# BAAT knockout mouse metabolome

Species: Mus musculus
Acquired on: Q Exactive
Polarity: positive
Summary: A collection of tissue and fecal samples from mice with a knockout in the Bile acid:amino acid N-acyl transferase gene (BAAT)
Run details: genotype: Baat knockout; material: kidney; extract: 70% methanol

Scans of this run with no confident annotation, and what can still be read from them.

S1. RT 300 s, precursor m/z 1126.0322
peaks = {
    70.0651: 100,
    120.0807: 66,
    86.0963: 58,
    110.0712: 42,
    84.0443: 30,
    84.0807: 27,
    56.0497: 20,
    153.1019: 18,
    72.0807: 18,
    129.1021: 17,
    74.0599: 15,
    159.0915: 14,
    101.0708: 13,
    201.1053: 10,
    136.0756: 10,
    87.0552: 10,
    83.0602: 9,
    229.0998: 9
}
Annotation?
By mass alone: 153.1019 C8H13N2O+, 120.0807 C8H10N+, 110.0712 C5H8N3+, 86.0963 C5H12N+, 84.0807 C5H10N+, 84.0443 C4H6NO+, 70.0651 C4H8N+, 56.0497 C3H6N+. Possible markers: 120.0807 (phenylalanine immonium), 110.0712 (histidine immonium), 86.0963 (leucine or isoleucine immonium).

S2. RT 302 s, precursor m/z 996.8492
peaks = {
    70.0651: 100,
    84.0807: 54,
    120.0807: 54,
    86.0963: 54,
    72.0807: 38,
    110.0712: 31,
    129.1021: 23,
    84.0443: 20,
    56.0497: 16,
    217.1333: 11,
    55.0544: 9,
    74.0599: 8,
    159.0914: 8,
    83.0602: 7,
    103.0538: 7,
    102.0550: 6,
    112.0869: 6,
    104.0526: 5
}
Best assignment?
By mass alone: 129.1021 C6H13N2O+, 120.0807 C8H10N+, 110.0712 C5H8N3+, 86.0963 C5H12N+, 84.0807 C5H10N+, 84.0443 C4H6NO+, 72.0807 C4H10N+, 70.0651 C4H8N+. Possible markers: 120.0807 (phenylalanine immonium), 110.0712 (histidine immonium), 86.0963 (leucine or isoleucine immonium).

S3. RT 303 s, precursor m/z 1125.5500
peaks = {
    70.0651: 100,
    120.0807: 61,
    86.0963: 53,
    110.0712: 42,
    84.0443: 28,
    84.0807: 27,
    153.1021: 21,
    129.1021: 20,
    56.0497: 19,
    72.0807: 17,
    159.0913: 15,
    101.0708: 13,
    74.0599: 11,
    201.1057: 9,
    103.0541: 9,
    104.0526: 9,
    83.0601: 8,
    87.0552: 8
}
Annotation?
By mass alone: 153.1021 C8H13N2O+, 129.1021 C6H13N2O+, 120.0807 C8H10N+, 110.0712 C5H8N3+, 86.0963 C5H12N+, 84.0807 C5H10N+, 84.0443 C4H6NO+, 70.0651 C4H8N+. Possible markers: 120.0807 (phenylalanine immonium), 110.0712 (histidine immonium), 86.0963 (leucine or isoleucine immonium).

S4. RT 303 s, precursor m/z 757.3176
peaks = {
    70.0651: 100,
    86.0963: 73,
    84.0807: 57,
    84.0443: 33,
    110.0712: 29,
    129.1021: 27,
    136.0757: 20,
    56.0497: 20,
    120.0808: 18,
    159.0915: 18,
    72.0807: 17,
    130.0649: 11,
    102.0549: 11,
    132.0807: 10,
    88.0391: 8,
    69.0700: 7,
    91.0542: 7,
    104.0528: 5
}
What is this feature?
Formula candidates: C39H45N6O10+, score 0.12; C38H49N2O14+, score 0.10. By mass alone: 136.0757 C8H10NO+, 129.1021 C6H13N2O+, 110.0712 C5H8N3+, 86.0963 C5H12N+, 84.0807 C5H10N+, 84.0443 C4H6NO+, 70.0651 C4H8N+, 56.0497 C3H6N+. Possible markers: 136.0757 (tyrosine immonium), 110.0712 (histidine immonium), 86.0963 (leucine or isoleucine immonium).

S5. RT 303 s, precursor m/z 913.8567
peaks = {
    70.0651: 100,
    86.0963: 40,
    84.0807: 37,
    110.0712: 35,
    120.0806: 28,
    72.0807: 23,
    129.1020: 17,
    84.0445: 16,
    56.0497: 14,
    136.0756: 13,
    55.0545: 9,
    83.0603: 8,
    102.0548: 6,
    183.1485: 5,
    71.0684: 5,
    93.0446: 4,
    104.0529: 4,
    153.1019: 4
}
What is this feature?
By mass alone: 129.1020 C6H13N2O+, 120.0806 C8H10N+, 110.0712 C5H8N3+, 86.0963 C5H12N+, 84.0807 C5H10N+, 84.0445 C4H6NO+, 72.0807 C4H10N+, 70.0651 C4H8N+. Possible markers: 120.0806 (phenylalanine immonium), 110.0712 (histidine immonium), 86.0963 (leucine or isoleucine immonium).

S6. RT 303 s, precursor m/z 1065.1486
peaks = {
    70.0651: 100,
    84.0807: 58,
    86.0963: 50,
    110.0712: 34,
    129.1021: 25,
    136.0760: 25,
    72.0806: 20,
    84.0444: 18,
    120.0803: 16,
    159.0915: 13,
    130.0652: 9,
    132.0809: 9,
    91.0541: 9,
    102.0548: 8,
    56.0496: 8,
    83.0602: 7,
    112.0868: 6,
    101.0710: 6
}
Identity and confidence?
By mass alone: 136.0760 C8H10NO+, 129.1021 C6H13N2O+, 110.0712 C5H8N3+, 86.0963 C5H12N+, 84.0807 C5H10N+, 84.0444 C4H6NO+, 72.0806 C4H10N+, 70.0651 C4H8N+. Possible markers: 136.0760 (tyrosine immonium), 110.0712 (histidine immonium), 86.0963 (leucine or isoleucine immonium).

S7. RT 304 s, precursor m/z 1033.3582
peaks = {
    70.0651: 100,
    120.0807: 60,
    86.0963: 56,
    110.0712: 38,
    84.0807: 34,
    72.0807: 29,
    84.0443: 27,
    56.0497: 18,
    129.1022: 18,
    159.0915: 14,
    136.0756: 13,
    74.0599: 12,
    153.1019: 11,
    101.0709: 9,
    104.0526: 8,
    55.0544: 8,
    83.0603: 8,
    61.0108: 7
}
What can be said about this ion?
By mass alone: 120.0807 C8H10N+, 110.0712 C5H8N3+, 86.0963 C5H12N+, 84.0807 C5H10N+, 84.0443 C4H6NO+, 72.0807 C4H10N+, 70.0651 C4H8N+, 56.0497 C3H6N+. Possible markers: 120.0807 (phenylalanine immonium), 110.0712 (histidine immonium), 86.0963 (leucine or isoleucine immonium).

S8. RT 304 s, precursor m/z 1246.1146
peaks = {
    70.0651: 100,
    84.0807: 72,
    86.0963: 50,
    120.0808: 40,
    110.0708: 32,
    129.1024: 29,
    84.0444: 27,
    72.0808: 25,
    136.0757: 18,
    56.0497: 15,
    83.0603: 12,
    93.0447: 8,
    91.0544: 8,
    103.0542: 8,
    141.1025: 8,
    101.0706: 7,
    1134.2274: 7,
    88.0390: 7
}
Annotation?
By mass alone: 129.1024 C6H13N2O+, 120.0808 C8H10N+, 110.0708 C5H8N3+, 86.0963 C5H12N+, 84.0807 C5H10N+, 84.0444 C4H6NO+, 72.0808 C4H10N+, 70.0651 C4H8N+. Possible markers: 120.0808 (phenylalanine immonium), 110.0708 (histidine immonium), 86.0963 (leucine or isoleucine immonium).

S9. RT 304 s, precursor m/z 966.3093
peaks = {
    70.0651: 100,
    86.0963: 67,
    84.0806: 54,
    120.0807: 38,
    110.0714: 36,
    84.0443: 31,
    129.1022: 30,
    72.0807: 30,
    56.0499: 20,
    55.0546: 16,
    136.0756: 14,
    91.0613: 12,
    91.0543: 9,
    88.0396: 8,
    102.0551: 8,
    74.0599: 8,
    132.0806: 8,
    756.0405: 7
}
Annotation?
By mass alone: 129.1022 C6H13N2O+, 120.0807 C8H10N+, 110.0714 C5H8N3+, 86.0963 C5H12N+, 84.0806 C5H10N+, 84.0443 C4H6NO+, 72.0807 C4H10N+, 70.0651 C4H8N+. Possible markers: 120.0807 (phenylalanine immonium), 110.0714 (histidine immonium), 86.0963 (leucine or isoleucine immonium).

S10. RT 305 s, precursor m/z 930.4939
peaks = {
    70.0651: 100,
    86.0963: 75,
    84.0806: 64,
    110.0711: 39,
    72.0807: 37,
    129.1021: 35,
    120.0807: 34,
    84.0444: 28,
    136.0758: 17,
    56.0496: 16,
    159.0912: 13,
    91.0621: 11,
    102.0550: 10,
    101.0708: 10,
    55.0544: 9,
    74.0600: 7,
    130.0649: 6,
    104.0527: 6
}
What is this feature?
By mass alone: 129.1021 C6H13N2O+, 120.0807 C8H10N+, 110.0711 C5H8N3+, 86.0963 C5H12N+, 84.0806 C5H10N+, 84.0444 C4H6NO+, 72.0807 C4H10N+, 70.0651 C4H8N+. Possible markers: 120.0807 (phenylalanine immonium), 110.0711 (histidine immonium), 86.0963 (leucine or isoleucine immonium).

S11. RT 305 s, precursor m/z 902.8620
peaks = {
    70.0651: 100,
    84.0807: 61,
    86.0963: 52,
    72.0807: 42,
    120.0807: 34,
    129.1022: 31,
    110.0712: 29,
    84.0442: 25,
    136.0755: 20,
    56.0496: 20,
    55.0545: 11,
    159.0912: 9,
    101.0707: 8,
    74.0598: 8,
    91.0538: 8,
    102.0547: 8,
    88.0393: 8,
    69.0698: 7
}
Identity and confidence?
By mass alone: 129.1022 C6H13N2O+, 120.0807 C8H10N+, 110.0712 C5H8N3+, 86.0963 C5H12N+, 84.0807 C5H10N+, 84.0442 C4H6NO+, 72.0807 C4H10N+, 70.0651 C4H8N+. Possible markers: 120.0807 (phenylalanine immonium), 110.0712 (histidine immonium), 86.0963 (leucine or isoleucine immonium).

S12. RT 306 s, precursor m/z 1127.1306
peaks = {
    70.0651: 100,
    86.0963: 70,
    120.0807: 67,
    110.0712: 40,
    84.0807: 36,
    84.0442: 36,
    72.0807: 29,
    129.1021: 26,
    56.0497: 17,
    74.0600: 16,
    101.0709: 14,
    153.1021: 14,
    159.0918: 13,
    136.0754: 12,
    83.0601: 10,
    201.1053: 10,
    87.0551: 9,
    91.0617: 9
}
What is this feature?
By mass alone: 129.1021 C6H13N2O+, 120.0807 C8H10N+, 110.0712 C5H8N3+, 86.0963 C5H12N+, 84.0807 C5H10N+, 84.0442 C4H6NO+, 72.0807 C4H10N+, 70.0651 C4H8N+. Possible markers: 120.0807 (phenylalanine immonium), 110.0712 (histidine immonium), 86.0963 (leucine or isoleucine immonium).

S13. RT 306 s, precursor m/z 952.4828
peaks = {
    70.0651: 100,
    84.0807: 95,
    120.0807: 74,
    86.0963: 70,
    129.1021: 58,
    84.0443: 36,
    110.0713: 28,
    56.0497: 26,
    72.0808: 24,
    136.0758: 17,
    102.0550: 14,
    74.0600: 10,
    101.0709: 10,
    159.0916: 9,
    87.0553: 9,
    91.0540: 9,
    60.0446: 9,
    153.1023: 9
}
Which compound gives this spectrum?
By mass alone: 129.1021 C6H13N2O+, 120.0807 C8H10N+, 110.0713 C5H8N3+, 86.0963 C5H12N+, 84.0807 C5H10N+, 84.0443 C4H6NO+, 70.0651 C4H8N+, 56.0497 C3H6N+. Possible markers: 120.0807 (phenylalanine immonium), 110.0713 (histidine immonium), 86.0963 (leucine or isoleucine immonium).

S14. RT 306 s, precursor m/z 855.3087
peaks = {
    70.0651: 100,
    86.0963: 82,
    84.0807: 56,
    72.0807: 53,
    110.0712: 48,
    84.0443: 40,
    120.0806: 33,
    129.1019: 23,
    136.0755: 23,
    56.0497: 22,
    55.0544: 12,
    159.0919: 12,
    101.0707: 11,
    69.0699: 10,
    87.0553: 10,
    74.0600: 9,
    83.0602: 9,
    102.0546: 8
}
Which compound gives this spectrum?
By mass alone: 129.1019 C6H13N2O+, 120.0806 C8H10N+, 110.0712 C5H8N3+, 86.0963 C5H12N+, 84.0807 C5H10N+, 84.0443 C4H6NO+, 72.0807 C4H10N+, 70.0651 C4H8N+. Possible markers: 120.0806 (phenylalanine immonium), 110.0712 (histidine immonium), 86.0963 (leucine or isoleucine immonium).

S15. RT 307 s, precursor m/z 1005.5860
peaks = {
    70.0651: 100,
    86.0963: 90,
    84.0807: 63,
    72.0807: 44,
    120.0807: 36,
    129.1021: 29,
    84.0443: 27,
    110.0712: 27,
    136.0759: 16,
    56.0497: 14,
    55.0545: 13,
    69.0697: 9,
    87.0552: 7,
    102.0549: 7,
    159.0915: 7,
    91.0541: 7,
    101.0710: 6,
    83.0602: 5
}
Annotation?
By mass alone: 129.1021 C6H13N2O+, 120.0807 C8H10N+, 110.0712 C5H8N3+, 86.0963 C5H12N+, 84.0807 C5H10N+, 84.0443 C4H6NO+, 72.0807 C4H10N+, 70.0651 C4H8N+. Possible markers: 120.0807 (phenylalanine immonium), 110.0712 (histidine immonium), 86.0963 (leucine or isoleucine immonium).

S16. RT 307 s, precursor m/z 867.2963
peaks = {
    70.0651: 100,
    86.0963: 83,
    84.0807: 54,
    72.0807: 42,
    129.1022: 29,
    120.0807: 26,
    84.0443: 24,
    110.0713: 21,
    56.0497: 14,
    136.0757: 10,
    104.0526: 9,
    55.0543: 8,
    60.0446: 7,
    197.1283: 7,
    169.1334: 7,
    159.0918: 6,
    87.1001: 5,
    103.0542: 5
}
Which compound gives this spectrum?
By mass alone: 129.1022 C6H13N2O+, 120.0807 C8H10N+, 110.0713 C5H8N3+, 86.0963 C5H12N+, 84.0807 C5H10N+, 84.0443 C4H6NO+, 72.0807 C4H10N+, 70.0651 C4H8N+. Possible markers: 120.0807 (phenylalanine immonium), 110.0713 (histidine immonium), 86.0963 (leucine or isoleucine immonium).

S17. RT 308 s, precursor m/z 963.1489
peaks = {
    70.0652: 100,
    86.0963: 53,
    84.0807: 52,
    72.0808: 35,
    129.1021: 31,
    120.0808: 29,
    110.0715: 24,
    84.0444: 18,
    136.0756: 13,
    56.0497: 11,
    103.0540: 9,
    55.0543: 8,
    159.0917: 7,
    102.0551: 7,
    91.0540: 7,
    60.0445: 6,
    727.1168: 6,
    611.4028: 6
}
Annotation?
By mass alone: 129.1021 C6H13N2O+, 120.0808 C8H10N+, 110.0715 C5H8N3+, 86.0963 C5H12N+, 84.0807 C5H10N+, 84.0444 C4H6NO+, 72.0808 C4H10N+, 70.0652 C4H8N+. Possible markers: 120.0808 (phenylalanine immonium), 110.0715 (histidine immonium), 86.0963 (leucine or isoleucine immonium).

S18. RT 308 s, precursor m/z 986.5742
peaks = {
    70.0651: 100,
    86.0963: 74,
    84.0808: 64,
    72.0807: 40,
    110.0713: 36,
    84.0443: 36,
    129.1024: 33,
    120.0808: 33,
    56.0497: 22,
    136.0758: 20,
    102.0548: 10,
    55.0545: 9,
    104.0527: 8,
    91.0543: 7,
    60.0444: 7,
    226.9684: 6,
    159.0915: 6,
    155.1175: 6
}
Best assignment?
By mass alone: 129.1024 C6H13N2O+, 120.0808 C8H10N+, 110.0713 C5H8N3+, 86.0963 C5H12N+, 84.0808 C5H10N+, 84.0443 C4H6NO+, 72.0807 C4H10N+, 70.0651 C4H8N+. Possible markers: 120.0808 (phenylalanine immonium), 110.0713 (histidine immonium), 86.0963 (leucine or isoleucine immonium).

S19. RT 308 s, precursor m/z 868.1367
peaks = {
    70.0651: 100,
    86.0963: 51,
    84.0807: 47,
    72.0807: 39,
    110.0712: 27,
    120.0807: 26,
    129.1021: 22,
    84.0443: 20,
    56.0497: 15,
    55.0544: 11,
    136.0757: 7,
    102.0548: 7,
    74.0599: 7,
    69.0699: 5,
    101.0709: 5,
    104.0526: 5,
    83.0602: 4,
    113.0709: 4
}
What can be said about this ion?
By mass alone: 129.1021 C6H13N2O+, 120.0807 C8H10N+, 110.0712 C5H8N3+, 86.0963 C5H12N+, 84.0807 C5H10N+, 84.0443 C4H6NO+, 72.0807 C4H10N+, 70.0651 C4H8N+. Possible markers: 120.0807 (phenylalanine immonium), 110.0712 (histidine immonium), 86.0963 (leucine or isoleucine immonium).

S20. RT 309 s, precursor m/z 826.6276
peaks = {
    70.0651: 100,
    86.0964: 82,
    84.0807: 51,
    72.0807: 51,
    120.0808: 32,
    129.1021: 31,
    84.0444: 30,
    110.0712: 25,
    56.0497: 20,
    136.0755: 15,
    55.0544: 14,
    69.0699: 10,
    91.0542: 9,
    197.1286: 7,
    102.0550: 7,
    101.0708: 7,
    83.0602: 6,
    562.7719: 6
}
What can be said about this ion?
By mass alone: 129.1021 C6H13N2O+, 120.0808 C8H10N+, 110.0712 C5H8N3+, 86.0964 C5H12N+, 84.0807 C5H10N+, 84.0444 C4H6NO+, 72.0807 C4H10N+, 70.0651 C4H8N+. Possible markers: 120.0808 (phenylalanine immonium), 110.0712 (histidine immonium), 86.0964 (leucine or isoleucine immonium).

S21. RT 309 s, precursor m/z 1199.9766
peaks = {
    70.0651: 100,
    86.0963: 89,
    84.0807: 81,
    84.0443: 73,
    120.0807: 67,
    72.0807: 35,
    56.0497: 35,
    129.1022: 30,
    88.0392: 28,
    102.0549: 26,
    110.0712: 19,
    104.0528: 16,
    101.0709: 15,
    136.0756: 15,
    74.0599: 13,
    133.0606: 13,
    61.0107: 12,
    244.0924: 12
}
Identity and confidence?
By mass alone: 129.1022 C6H13N2O+, 120.0807 C8H10N+, 86.0963 C5H12N+, 84.0807 C5H10N+, 84.0443 C4H6NO+, 72.0807 C4H10N+, 70.0651 C4H8N+, 56.0497 C3H6N+. Possible markers: 120.0807 (phenylalanine immonium), 86.0963 (leucine or isoleucine immonium), 84.0807 (lysine or pipecolate immonium).

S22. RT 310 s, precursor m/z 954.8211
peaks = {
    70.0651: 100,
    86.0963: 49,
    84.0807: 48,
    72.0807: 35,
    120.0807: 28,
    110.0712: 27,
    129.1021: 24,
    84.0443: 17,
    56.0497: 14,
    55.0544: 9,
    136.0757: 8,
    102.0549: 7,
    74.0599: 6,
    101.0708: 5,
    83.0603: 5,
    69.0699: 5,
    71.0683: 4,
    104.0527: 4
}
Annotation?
By mass alone: 129.1021 C6H13N2O+, 120.0807 C8H10N+, 110.0712 C5H8N3+, 86.0963 C5H12N+, 84.0807 C5H10N+, 84.0443 C4H6NO+, 72.0807 C4H10N+, 70.0651 C4H8N+. Possible markers: 120.0807 (phenylalanine immonium), 110.0712 (histidine immonium), 86.0963 (leucine or isoleucine immonium).

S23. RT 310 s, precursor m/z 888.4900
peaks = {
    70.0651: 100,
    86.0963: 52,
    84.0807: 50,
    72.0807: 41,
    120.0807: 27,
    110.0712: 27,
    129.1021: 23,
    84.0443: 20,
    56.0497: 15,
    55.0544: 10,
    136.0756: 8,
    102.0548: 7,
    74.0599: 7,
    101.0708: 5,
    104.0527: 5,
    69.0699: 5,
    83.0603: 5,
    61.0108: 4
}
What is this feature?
By mass alone: 129.1021 C6H13N2O+, 120.0807 C8H10N+, 110.0712 C5H8N3+, 86.0963 C5H12N+, 84.0807 C5H10N+, 84.0443 C4H6NO+, 72.0807 C4H10N+, 70.0651 C4H8N+. Possible markers: 120.0807 (phenylalanine immonium), 110.0712 (histidine immonium), 86.0963 (leucine or isoleucine immonium).

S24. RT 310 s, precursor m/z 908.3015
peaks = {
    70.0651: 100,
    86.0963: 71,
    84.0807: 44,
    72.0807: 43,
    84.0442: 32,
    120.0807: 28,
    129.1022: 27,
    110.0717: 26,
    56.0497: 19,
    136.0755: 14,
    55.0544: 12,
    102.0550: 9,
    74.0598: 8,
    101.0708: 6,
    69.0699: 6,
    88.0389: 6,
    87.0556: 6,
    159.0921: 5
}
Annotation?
By mass alone: 129.1022 C6H13N2O+, 120.0807 C8H10N+, 86.0963 C5H12N+, 84.0807 C5H10N+, 84.0442 C4H6NO+, 72.0807 C4H10N+, 70.0651 C4H8N+, 56.0497 C3H6N+. Possible markers: 120.0807 (phenylalanine immonium), 86.0963 (leucine or isoleucine immonium), 84.0807 (lysine or pipecolate immonium).

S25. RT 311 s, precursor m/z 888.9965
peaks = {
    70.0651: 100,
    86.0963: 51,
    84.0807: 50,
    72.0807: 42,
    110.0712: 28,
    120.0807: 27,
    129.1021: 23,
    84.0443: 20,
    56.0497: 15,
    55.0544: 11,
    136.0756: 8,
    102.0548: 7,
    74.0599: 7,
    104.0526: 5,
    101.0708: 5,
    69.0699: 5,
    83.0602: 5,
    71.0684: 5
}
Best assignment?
By mass alone: 129.1021 C6H13N2O+, 120.0807 C8H10N+, 110.0712 C5H8N3+, 86.0963 C5H12N+, 84.0807 C5H10N+, 84.0443 C4H6NO+, 72.0807 C4H10N+, 70.0651 C4H8N+. Possible markers: 120.0807 (phenylalanine immonium), 110.0712 (histidine immonium), 86.0963 (leucine or isoleucine immonium).
